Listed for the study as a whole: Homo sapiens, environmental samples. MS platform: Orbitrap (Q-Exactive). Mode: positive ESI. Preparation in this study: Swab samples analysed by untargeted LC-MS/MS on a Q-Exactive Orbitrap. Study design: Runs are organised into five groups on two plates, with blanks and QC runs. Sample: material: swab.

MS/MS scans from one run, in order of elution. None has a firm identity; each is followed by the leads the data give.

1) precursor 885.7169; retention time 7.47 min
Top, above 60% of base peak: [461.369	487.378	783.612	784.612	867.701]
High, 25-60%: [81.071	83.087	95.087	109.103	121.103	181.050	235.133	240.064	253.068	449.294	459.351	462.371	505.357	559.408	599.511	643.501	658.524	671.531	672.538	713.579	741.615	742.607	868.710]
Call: Tentative composition C53H98NaO8+. This ion alone may not settle the call.

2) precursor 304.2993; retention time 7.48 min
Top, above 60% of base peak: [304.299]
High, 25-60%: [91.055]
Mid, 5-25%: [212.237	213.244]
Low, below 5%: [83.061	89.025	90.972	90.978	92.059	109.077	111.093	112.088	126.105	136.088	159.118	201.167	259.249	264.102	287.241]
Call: Likely Benzododecinium, CCCCCCCCCCCC[N+](C)(C)Cc1ccccc1 or a close isomer (C21H38N, [M]+). This scan alone may not settle the call.
Peak assignments: m/z 304.299 C21H38N+ (precursor); m/z 212.237 C14H30N+ (C7H8 lost); m/z 91.055 C7H7+
Structure candidates for C21H38N [M]+, most likely first: Benzododecinium, CCCCCCCCCCCC[N+](C)(C)Cc1ccccc1, p=90%; other, p=10%

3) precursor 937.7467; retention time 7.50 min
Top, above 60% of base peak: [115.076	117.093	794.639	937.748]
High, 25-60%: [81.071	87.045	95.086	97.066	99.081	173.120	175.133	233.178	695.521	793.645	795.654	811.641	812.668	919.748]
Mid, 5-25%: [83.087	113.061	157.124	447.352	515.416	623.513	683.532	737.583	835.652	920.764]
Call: Composition C57H102NaO8+; not identified further. This scan alone may not settle the call.

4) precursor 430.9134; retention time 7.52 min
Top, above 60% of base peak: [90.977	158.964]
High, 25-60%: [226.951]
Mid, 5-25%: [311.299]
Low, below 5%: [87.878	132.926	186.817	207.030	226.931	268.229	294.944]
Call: Likely salt cluster ion: C6H6O12Na7+.

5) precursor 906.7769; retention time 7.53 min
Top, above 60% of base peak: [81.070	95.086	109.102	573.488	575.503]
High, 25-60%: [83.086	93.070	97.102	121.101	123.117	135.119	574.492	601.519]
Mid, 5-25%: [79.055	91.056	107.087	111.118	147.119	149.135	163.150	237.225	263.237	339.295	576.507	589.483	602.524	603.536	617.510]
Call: Tentative composition C55H104NO8+.
Peak assignments: m/z 603.536 C39H71O4+; m/z 601.519 C39H69O4+; m/z 589.483 C37H65O5+; m/z 575.503 C37H67O4+; m/z 573.488 C37H65O4+; m/z 263.237 C18H31O+; m/z 123.117 C9H15+; m/z 121.101 C9H13+; m/z 109.102 C8H13+; m/z 97.102 C7H13+; m/z 95.086 C7H11+; m/z 93.070 C7H9+; m/z 83.086 C6H11+; m/z 81.070 C6H9+; m/z 79.055 C6H7+

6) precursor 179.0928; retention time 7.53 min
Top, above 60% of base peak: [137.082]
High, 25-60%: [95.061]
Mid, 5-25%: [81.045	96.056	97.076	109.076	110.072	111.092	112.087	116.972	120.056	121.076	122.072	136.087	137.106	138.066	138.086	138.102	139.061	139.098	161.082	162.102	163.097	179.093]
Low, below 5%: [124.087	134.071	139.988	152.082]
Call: Ion C8H11N4O+, likely [M+H]+ of C8H10N4O; structure open.
Peak assignments: m/z 179.093 C8H11N4O+ (precursor); m/z 161.082 C8H9N4+ (H2O lost); m/z 152.082 C7H10N3O+ (HCN lost); m/z 139.061 C5H7N4O+ (C3H4 lost); m/z 138.066 C6H8N3O+ (C2H3N lost); m/z 137.082 C6H9N4+ (C2H2O lost); m/z 136.087 C7H10N3+ (HNCO lost); m/z 134.071 C7H8N3+ (CH3NO lost); m/z 124.087 C6H10N3+ (C2HNO lost); m/z 122.072 C6H8N3+ (C2H3NO lost); m/z 121.076 C7H9N2+ (CH2N2O lost); m/z 120.056 C6H6N3+ (C2H5NO lost); m/z 112.087 C5H10N3+ (C3HNO lost); m/z 111.092 C6H11N2+ (C2N2O lost); m/z 110.072 C5H8N3+ (C3H3NO lost); m/z 109.076 C6H9N2+ (C2H2N2O lost); m/z 97.076 C5H9N2+ (C3H2N2O lost); m/z 96.056 C4H6N3+ (C4H5NO lost); m/z 95.061 C5H7N2+ (C3H4N2O lost); m/z 81.045 C4H5N2+ (C4H6N2O lost)

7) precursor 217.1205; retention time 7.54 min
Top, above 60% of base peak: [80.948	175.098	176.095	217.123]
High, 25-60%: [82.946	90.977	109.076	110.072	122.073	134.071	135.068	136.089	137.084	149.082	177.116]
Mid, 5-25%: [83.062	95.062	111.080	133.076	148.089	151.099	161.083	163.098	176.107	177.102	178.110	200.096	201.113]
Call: By mass alone: 163.098 C8H11N4+, 149.082 C7H9N4+, 134.071 C7H8N3+, 109.076 C6H9N2+.

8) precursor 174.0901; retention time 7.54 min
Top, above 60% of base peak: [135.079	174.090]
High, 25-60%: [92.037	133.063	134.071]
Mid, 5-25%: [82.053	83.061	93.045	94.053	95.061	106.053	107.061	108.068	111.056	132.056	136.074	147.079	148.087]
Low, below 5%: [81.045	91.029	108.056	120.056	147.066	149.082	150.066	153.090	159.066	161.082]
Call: By mass alone: 134.071 C7H8N3+, 132.056 C7H6N3+, 120.056 C6H6N3+, 107.061 C6H7N2+.

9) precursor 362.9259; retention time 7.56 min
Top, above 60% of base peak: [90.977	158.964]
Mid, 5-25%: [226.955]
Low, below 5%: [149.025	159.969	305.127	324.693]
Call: Likely salt cluster ion: C5H5O10Na6+.

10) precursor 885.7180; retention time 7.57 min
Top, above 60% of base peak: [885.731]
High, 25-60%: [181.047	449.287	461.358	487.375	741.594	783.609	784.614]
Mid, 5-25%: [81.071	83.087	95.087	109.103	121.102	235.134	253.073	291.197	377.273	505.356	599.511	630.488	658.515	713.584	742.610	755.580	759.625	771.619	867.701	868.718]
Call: Tentative composition C53H98NaO8+. This ion alone may not settle the call.

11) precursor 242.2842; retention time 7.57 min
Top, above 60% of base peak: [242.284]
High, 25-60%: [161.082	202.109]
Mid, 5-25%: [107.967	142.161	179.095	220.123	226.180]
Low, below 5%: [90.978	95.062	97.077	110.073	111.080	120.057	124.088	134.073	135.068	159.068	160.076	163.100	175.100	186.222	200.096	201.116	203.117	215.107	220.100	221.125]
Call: Tentative composition C16H36N+. Some main peaks are unassigned, so the spectrum may be mixed.

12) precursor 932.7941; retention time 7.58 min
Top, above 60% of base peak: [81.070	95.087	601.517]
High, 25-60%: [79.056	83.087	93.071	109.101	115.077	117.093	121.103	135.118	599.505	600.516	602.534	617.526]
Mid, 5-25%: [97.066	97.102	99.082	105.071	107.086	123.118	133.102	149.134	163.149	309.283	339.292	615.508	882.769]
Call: Tentative composition C57H106NO8+. This scan alone may not settle the call.

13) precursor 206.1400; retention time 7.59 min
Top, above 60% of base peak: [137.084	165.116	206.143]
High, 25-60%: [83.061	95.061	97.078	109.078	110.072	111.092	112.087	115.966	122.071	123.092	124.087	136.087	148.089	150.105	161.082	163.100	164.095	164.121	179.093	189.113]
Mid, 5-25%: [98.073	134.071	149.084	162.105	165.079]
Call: Losses from the precursor: NH3 to 189.113, C2H7N to 161.082. By mass alone: 161.082 C8H9N4+, 136.087 C7H10N3+, 134.071 C7H8N3+, 124.087 C6H10N3+, 122.071 C6H8N3+, 111.092 C6H11N2+, 95.061 C5H7N2+, 83.061 C4H7N2+.

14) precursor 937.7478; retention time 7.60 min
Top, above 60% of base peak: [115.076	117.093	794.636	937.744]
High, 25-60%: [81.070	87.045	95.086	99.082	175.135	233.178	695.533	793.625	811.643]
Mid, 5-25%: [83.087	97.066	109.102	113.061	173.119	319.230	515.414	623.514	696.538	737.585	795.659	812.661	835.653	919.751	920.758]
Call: Composition C57H102NaO8+; not identified further. This scan alone may not settle the call.

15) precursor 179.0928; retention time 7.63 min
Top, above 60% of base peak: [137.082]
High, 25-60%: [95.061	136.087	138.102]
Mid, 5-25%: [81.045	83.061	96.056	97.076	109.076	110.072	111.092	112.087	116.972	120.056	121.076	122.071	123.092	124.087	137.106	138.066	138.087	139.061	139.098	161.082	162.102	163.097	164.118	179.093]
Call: Ion C8H11N4O+, likely [M+H]+ of C8H10N4O; structure open.
Peak assignments: m/z 179.093 C8H11N4O+ (precursor); m/z 161.082 C8H9N4+ (H2O lost); m/z 139.061 C5H7N4O+ (C3H4 lost); m/z 138.066 C6H8N3O+ (C2H3N lost); m/z 137.082 C6H9N4+ (C2H2O lost); m/z 136.087 C7H10N3+ (HNCO lost); m/z 124.087 C6H10N3+ (C2HNO lost); m/z 122.071 C6H8N3+ (C2H3NO lost); m/z 121.076 C7H9N2+ (CH2N2O lost); m/z 120.056 C6H6N3+ (C2H5NO lost); m/z 112.087 C5H10N3+ (C3HNO lost); m/z 111.092 C6H11N2+ (C2N2O lost); m/z 110.072 C5H8N3+ (C3H3NO lost); m/z 109.076 C6H9N2+ (C2H2N2O lost); m/z 97.076 C5H9N2+ (C3H2N2O lost); m/z 96.056 C4H6N3+ (C4H5NO lost); m/z 95.061 C5H7N2+ (C3H4N2O lost); m/z 83.061 C4H7N2+ (C4H4N2O lost); m/z 81.045 C4H5N2+ (C4H6N2O lost)

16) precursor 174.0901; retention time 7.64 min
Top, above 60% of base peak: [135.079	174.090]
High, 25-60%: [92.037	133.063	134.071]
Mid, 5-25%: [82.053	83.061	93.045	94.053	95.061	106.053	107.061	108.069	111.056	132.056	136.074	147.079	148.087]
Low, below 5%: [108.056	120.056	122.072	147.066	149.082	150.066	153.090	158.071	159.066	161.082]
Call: By mass alone: 134.071 C7H8N3+, 132.056 C7H6N3+, 120.056 C6H6N3+, 107.061 C6H7N2+.

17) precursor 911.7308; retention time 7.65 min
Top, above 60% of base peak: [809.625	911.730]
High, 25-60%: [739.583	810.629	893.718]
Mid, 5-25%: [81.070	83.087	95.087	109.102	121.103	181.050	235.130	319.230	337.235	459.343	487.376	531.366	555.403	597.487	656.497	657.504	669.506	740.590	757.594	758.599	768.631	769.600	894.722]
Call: Tentative composition C55H100NaO8+.
Peak assignments: m/z 911.730 C55H100NaO8+ (precursor); m/z 893.718 C55H98NaO7+ (H2O lost); m/z 809.625 C49H86NaO7+; m/z 769.600 C46H82NaO7+; m/z 757.594 C45H82NaO7+; m/z 739.583 C45H80NaO6+; m/z 669.506 C40H70NaO6+; m/z 656.497 C39H69NaO6+•; m/z 555.403 C33H56NaO5+; m/z 487.376 C29H52NaO4+; m/z 337.235 C18H34NaO4+; m/z 235.130 C12H20NaO3+; m/z 181.050 C9H9O4+; m/z 109.102 C8H13+; m/z 81.070 C6H9+

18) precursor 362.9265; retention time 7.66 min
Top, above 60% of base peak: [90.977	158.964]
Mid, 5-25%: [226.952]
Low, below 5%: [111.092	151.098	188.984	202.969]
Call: Likely salt cluster ion: C5H5O10Na6+.

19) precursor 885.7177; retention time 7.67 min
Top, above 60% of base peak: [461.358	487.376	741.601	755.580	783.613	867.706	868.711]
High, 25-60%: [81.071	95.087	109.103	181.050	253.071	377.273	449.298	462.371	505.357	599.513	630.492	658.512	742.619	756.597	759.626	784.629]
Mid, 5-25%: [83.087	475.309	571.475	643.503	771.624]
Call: Tentative composition C53H98NaO8+.
Peak assignments: m/z 868.711 C53H97NaO7+•; m/z 867.706 C53H96NaO7+ (H2O lost); m/z 783.613 C47H84NaO7+; m/z 755.580 C45H80NaO7+; m/z 741.601 C45H82NaO6+; m/z 658.512 C39H71NaO6+•; m/z 571.475 C37H63O4+; m/z 487.376 C29H52NaO4+; m/z 462.371 C29H50O4+•; m/z 461.358 C27H50NaO4+; m/z 253.071 C12H13O6+; m/z 181.050 C9H9O4+; m/z 83.087 C6H11+
